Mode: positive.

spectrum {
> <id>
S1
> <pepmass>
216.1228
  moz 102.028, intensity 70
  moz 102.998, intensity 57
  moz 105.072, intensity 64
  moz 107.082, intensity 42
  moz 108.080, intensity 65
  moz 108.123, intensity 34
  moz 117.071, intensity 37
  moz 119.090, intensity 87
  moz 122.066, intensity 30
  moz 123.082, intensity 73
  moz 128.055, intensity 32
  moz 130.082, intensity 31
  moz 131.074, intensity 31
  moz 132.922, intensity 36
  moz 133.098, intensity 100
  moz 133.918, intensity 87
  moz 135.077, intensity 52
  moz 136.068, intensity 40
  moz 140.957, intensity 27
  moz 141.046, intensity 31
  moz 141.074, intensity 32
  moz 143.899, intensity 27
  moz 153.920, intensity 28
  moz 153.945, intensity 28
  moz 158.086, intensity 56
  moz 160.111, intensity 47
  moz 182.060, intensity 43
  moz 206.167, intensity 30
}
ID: Tentative composition C10H18NO4+. Some main peaks are unassigned, so the spectrum may be mixed. Retention 2.4 min.

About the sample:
Listed for the study as a whole: rat, mouse
MS platform: 6530 QTOF/MS
Preparation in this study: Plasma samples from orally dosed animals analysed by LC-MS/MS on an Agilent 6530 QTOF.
Run details: material: plasma
Dataset: sildenafil oral dosing in vivo data at rat, mouse
Accession: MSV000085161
